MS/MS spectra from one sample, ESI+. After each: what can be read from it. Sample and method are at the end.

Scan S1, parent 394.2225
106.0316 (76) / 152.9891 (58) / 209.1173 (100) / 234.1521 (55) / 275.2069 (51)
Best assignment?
Best ion formula, uncertain: C21H32NO6+. A better scan would help confirm this. RT 4.5 min. Energy setting: 23.

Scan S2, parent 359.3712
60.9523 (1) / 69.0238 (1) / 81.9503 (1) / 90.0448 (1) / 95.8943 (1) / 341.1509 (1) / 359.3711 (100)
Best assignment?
Best ion formula, uncertain: C22H48NO2+. What was isolated is the M+1 isotope of that ion. RT 4.5 min. Energy setting: 23.

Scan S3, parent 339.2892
68.0489 (2) / 69.0697 (3) = C5H9+ / 83.0855 (3) = C6H11+ / 95.0854 (4) = C7H11+ / 97.1013 (3) = C7H13+ / 121.1011 (4) = C9H13+ / 149.1323 (3) = C11H17+ / 225.1515 (2) / 246.9406 (2) / 247.2416 (2) = C18H31+ (C3H8O3 lost) / 265.2531 (3) = C18H33O+ (C3H6O2 lost) / 304.3083 (5) / 322.3186 (11) / 339.2894 (100) = C21H39O3+ (precursor)
What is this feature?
Best ion formula, uncertain: C21H39O3+. May be an in-source fragment. RT 4.6 min. Energy setting: 23.

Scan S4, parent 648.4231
184.0732 (100) = C5H15NO4P+ / 648.4233 (41) = C33H63NO9P+ (precursor)
Which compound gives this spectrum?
Best ion formula, uncertain: C33H63NO9P+. RT 4.6 min. Energy setting: 23.

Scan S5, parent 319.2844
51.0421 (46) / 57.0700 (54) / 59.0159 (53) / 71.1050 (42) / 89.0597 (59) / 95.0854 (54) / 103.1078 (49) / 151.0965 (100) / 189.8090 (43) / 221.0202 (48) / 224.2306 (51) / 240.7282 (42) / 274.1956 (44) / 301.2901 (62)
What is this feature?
Best ion formula, uncertain: C18H39O4+. A better scan would help confirm this. RT 4.6 min. Energy setting: 23.

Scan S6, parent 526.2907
89.0597 (8) / 133.0863 (13) / 164.0085 (30) = C2H8NNaO4P+ / 177.1122 (7) / 184.0729 (9) / 186.0784 (7) / 208.0030 (6) / 209.1175 (8) = C12H17O3+ / 214.8006 (6) / 243.1180 (5) / 316.0899 (5) / 327.2014 (40) / 363.2891 (8) = C23H39O3+ / 385.2722 (26) / 404.9150 (6) / 404.9540 (7) / 427.6724 (6) / 483.2480 (94) = C23H41NaO7P+ (C2H5N lost) / 526.2902 (100) = C25H46NNaO7P+ (precursor)
What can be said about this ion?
Best ion formula, uncertain: C25H46NNaO7P+. The spectrum may be mixed. RT 4.6 min. Energy setting: 23.

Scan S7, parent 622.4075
184.0733 (100) = C5H15NO4P+ / 576.2714 (3) / 622.4073 (43) = C31H61NO9P+ (precursor)
What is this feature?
Likely the lipid PC 23:1;O (C31H60NO9P, [M+H]+). RT 4.6 min. Energy setting: 23.

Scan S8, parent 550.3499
184.0733 (100) = C5H15NO4P+ / 507.2472 (3) / 550.3497 (20) = C27H53NO8P+ (precursor)
Which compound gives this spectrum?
Tentatively the lipid PC 19:1 (C27H52NO8P, [M+H]+). RT 4.7 min. Energy setting: 23.

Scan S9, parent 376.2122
53.9167 (43) / 150.0467 (44) / 191.1072 (51) = C12H15O2+ / 202.0658 (78) = C15H8N+ / 202.8139 (44) / 206.1137 (41) / 209.1171 (100) = C12H17O3+ / 221.7691 (51) / 361.1638 (76) / 376.2119 (76) = C21H30NO5+ (precursor)
What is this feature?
Best ion formula, uncertain: C21H30NO5+. RT 4.7 min. Energy setting: 23.
Possible structures for C21H26O5 [M+NH4]+ (probability): 0.30 Bisphenol A (2,3-dihydroxypropyl) glycidyl ether, CC(C)(c1ccc(OCC(O)CO)cc1)c1ccc(OCC2CO2)cc1 | 0.70 other

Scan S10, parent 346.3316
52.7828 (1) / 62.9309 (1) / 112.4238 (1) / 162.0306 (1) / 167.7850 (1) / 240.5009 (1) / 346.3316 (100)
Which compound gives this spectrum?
The ion is C20H44NO3+. A better scan would help confirm this. RT 4.7 min. Energy setting: 23.

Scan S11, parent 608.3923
184.0733 (100) = C5H15NO4P+ / 495.2644 (7) / 496.2694 (28) / 551.3301 (5) / 552.3317 (44) / 608.3922 (74) = C30H59NO9P+ (precursor)
Best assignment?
Tentatively the lipid PC 22:1;O (C30H59NO9P, [M]+). RT 4.7 min. Energy setting: 23.

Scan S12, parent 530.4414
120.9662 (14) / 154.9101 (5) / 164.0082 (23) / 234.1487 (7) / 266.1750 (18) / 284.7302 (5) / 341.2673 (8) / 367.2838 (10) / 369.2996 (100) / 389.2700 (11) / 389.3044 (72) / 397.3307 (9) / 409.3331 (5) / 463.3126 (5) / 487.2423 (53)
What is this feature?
Best ion formula, uncertain: C30H60NO6+. A better scan would help confirm this. Some main peaks are unassigned, so the spectrum may be mixed. RT 4.7 min. Energy setting: 23.

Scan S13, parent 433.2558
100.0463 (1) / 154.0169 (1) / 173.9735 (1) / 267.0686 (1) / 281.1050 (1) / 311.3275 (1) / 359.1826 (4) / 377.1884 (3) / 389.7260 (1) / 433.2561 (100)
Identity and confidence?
Best ion formula, uncertain: C23H38NaO6+. A better scan would help confirm this. RT 4.7 min. Energy setting: 23.

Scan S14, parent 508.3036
98.8833 (3) / 130.0281 (3) / 234.8135 (3) / 367.2843 (100) = C22H39O4+ / 502.4916 (3)
Which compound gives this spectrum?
Best ion formula, uncertain: C24H47NO8P+. RT 4.7 min. Energy setting: 23.

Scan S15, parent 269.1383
139.0025 (72) / 157.0132 (100) = C6H5O5+
Identity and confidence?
The ion is C14H21O5+. The spectrum may be mixed. RT 4.7 min. Energy setting: 23.

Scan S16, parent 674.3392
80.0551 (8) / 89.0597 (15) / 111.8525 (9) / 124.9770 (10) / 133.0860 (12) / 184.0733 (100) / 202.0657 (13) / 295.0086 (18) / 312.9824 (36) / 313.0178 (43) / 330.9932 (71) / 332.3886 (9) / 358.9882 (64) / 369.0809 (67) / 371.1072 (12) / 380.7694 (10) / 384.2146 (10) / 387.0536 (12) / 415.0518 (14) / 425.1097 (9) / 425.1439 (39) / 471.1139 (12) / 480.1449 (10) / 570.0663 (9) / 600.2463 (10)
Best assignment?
No annotation. RT 4.7 min. Energy setting: 23.

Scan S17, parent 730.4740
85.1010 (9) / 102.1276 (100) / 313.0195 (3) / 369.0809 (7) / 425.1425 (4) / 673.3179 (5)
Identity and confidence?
Formula candidates: C38H68NO12+ (score 0.80, explains 67%). Under C38H68NO12+: main product ions: 369.0809 C16H17O10+, 102.1276 C6H16N+, 85.1010 C6H13+. RT 4.7 min. Energy setting: 23.

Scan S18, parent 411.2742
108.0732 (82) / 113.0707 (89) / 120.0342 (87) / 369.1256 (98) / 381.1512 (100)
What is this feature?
Best ion formula, uncertain: C23H39O6+. Another ion of the same compound would help confirm this. Some main peaks are unassigned, so the spectrum may be mixed. RT 4.7 min. Energy setting: 23.

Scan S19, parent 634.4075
184.0733 (100) = C5H15NO4P+ / 242.2708 (3) / 634.4072 (37) = C32H61NO9P+ (precursor)
Which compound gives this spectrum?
Tentatively the lipid PS 26:0 (C32H62NO10P, [M+H-H2O]+). RT 4.8 min. Energy setting: 23.

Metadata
Organism or sample type: Homo sapiens
Acquired on: Thermo Orbitrap Exploris 240
Time: 72 hours post infection
Material: cultured fibroblast cells
Strain: HFF-hTERT fibroblasts
Treatment: HCMV infection (TB40/E-GFP)
Run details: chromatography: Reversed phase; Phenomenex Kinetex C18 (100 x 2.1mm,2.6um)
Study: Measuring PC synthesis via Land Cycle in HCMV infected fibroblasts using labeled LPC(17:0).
